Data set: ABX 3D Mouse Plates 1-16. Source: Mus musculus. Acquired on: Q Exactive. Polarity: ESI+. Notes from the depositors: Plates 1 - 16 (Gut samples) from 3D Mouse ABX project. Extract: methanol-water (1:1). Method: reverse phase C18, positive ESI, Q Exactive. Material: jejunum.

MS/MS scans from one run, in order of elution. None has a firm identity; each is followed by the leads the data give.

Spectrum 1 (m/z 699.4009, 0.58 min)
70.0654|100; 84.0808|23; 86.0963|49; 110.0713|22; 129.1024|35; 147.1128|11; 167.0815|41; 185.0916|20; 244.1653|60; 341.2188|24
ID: Best ion formula, uncertain: C31H55N8O10+.
Peak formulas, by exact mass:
70.0654 C4H8N+
84.0808 C5H10N+
86.0963 C5H12N+
110.0713 C5H8N3+
129.1024 C6H13N2O+
147.1128 C6H15N2O2+
167.0815 C8H11N2O2+
185.0916 C8H13N2O3+
244.1653 C11H22N3O3+

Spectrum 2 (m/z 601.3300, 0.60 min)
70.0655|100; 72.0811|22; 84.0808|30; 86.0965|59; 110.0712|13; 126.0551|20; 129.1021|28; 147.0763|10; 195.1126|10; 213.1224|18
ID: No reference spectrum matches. No formula scored well. Fragments with one fitting formula: 147.0763 C5H11N2O3+, 129.1021 C6H13N2O+, 126.0551 C6H8NO2+, 110.0712 C5H8N3+, 86.0965 C5H12N+, 84.0808 C5H10N+, 72.0811 C4H10N+, 70.0655 C4H8N+. Commonly read as 86.0965 (leucine or isoleucine immonium), 84.0808 (lysine or pipecolate immonium), 70.0655 (proline immonium), though other structures fit.

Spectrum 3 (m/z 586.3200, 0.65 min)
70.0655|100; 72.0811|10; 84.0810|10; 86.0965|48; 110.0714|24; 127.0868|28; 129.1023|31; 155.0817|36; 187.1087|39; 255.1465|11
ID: Best ion formula, uncertain: C25H44N7O9+. Another ion of the same compound would help confirm this.
Peak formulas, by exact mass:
70.0655 C4H8N+
72.0811 C4H10N+
84.0810 C5H10N+
86.0965 C5H12N+
110.0714 C5H8N3+
127.0868 C6H11N2O+
129.1023 C6H13N2O+
155.0817 C7H11N2O2+
187.1087 C8H15N2O3+

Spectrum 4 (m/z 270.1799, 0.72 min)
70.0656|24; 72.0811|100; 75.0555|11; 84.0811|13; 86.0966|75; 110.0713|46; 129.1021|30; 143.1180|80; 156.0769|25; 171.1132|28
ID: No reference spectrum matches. No formula scored well. Fragments with one fitting formula: 171.1132 C8H15N2O2+, 156.0769 C6H10N3O2+, 143.1180 C7H15N2O+, 110.0713 C5H8N3+, 86.0966 C5H12N+, 84.0811 C5H10N+, 75.0555 C2H7N2O+, 72.0811 C4H10N+, 70.0656 C4H8N+. Commonly read as 110.0713 (histidine immonium), 86.0966 (leucine or isoleucine immonium), 70.0656 (proline immonium), though other structures fit.

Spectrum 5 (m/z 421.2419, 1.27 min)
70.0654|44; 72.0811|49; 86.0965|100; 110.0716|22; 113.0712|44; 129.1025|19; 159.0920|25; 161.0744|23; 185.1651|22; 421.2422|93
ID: Best ion formula, uncertain: C16H33N6O7+. Another ion of the same compound would help confirm this.
Peak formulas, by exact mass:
70.0654 C4H8N+
72.0811 C4H10N+
86.0965 C5H12N+
110.0716 C5H8N3+
113.0712 C5H9N2O+
129.1025 C6H13N2O+
159.0920 C10H11N2+
185.1651 C10H21N2O+
421.2422 C16H33N6O7+ (precursor)

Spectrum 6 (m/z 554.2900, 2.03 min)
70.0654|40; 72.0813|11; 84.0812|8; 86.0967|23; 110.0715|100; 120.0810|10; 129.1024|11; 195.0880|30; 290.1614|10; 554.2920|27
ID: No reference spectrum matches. No formula scored well. Fragments with one fitting formula: 129.1024 C6H13N2O+, 120.0810 C8H10N+, 110.0715 C5H8N3+, 86.0967 C5H12N+, 84.0812 C5H10N+, 72.0813 C4H10N+, 70.0654 C4H8N+. Commonly read as 110.0715 (histidine immonium), 86.0967 (leucine or isoleucine immonium), 70.0654 (proline immonium), though other structures fit.

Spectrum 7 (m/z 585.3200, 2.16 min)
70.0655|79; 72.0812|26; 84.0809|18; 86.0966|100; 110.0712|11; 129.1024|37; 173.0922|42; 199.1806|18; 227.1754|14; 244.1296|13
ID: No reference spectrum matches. No formula scored well. Fragments with one fitting formula: 173.0922 C7H13N2O3+, 129.1024 C6H13N2O+, 110.0712 C5H8N3+, 86.0966 C5H12N+, 84.0809 C5H10N+, 72.0812 C4H10N+, 70.0655 C4H8N+. Commonly read as 86.0966 (leucine or isoleucine immonium), 84.0809 (lysine or pipecolate immonium), 70.0655 (proline immonium), though other structures fit.

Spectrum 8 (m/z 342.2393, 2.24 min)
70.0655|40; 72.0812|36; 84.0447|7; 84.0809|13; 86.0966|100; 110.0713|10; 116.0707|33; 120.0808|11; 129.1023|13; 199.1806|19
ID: [M+H]+ of C17H31N3O4; a weak lead is Leu-Ile-Pro, CCC(C)C(NC(=O)C(N)CC(C)C)C(=O)N1CCCC1C(=O)O or something close to it.
Peak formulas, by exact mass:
70.0655 C4H8N+
72.0812 C4H10N+
84.0447 C4H6NO+
84.0809 C5H10N+
86.0966 C5H12N+
110.0713 C5H8N3+
116.0707 C5H10NO2+
120.0808 C8H10N+
129.1023 C6H13N2O+
199.1806 C11H23N2O+

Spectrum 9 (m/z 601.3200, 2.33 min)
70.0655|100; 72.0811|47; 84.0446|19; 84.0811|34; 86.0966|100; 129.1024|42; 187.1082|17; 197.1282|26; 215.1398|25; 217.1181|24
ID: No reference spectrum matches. Formula candidates: C26H45N6O10+ (100% of fragment height). Fragments with one fitting formula: 129.1024 C6H13N2O+, 86.0966 C5H12N+, 84.0811 C5H10N+, 84.0446 C4H6NO+, 72.0811 C4H10N+, 70.0655 C4H8N+. Commonly read as 86.0966 (leucine or isoleucine immonium), 84.0811 (lysine or pipecolate immonium), 84.0446 (glutamate or glutamine fragment), though other structures fit.

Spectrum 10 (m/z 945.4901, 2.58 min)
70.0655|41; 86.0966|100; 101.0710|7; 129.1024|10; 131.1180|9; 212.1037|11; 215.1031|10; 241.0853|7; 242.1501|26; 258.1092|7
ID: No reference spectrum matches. No formula scored well. Fragments with one fitting formula: 131.1180 C6H15N2O+, 129.1024 C6H13N2O+, 101.0710 C4H9N2O+, 86.0966 C5H12N+, 70.0655 C4H8N+. Commonly read as 86.0966 (leucine or isoleucine immonium), 70.0655 (proline immonium), though other structures fit.

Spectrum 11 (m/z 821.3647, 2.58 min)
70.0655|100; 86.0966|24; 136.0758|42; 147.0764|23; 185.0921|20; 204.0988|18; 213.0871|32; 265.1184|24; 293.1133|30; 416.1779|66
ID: C36H53N8O14+; most likely C36H52N8O14 as [M+H]+. No structure assigned. Class: Polypeptides.
Peak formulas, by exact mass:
70.0655 C4H8N+
86.0966 C5H12N+
136.0758 C8H10NO+
147.0764 C5H11N2O3+
185.0921 C8H13N2O3+
213.0871 C9H13N2O4+
265.1184 C13H17N2O4+
293.1133 C14H17N2O5+

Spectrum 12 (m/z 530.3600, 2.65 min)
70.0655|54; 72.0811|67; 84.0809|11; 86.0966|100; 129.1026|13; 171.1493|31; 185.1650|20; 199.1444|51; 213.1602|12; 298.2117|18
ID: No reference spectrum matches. Formula candidates: C30H48N3O5+ (100% of fragment height). Fragments with one fitting formula: 171.1493 C9H19N2O+, 129.1026 C6H13N2O+, 86.0966 C5H12N+, 84.0809 C5H10N+, 72.0811 C4H10N+, 70.0655 C4H8N+. Commonly read as 86.0966 (leucine or isoleucine immonium), 70.0655 (proline immonium), though other structures fit.

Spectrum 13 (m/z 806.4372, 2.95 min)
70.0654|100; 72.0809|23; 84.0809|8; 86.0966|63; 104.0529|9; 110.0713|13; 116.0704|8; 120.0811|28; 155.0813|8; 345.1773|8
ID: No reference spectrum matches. No formula scored well. Fragments with one fitting formula: 120.0811 C8H10N+, 116.0704 C5H10NO2+, 110.0713 C5H8N3+, 86.0966 C5H12N+, 84.0809 C5H10N+, 72.0809 C4H10N+, 70.0654 C4H8N+. Commonly read as 120.0811 (phenylalanine immonium), 86.0966 (leucine or isoleucine immonium), 70.0654 (proline immonium), though other structures fit.

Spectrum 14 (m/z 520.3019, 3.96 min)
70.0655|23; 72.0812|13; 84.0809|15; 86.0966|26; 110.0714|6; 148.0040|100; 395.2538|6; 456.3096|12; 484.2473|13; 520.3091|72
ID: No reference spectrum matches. No formula scored well. Fragments with one fitting formula: 110.0714 C5H8N3+, 86.0966 C5H12N+, 84.0809 C5H10N+, 72.0812 C4H10N+, 70.0655 C4H8N+. Commonly read as 86.0966 (leucine or isoleucine immonium), 70.0655 (proline immonium), though other structures fit.

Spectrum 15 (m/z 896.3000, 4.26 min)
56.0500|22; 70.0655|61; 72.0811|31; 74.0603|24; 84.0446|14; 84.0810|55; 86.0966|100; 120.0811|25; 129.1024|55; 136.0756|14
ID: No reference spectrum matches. No formula scored well. Fragments with one fitting formula: 136.0756 C8H10NO+, 129.1024 C6H13N2O+, 120.0811 C8H10N+, 86.0966 C5H12N+, 84.0810 C5H10N+, 84.0446 C4H6NO+, 74.0603 C3H8NO+, 72.0811 C4H10N+, 70.0655 C4H8N+, 56.0500 C3H6N+. Commonly read as 120.0811 (phenylalanine immonium), 86.0966 (leucine or isoleucine immonium), 84.0810 (lysine or pipecolate immonium), though other structures fit.
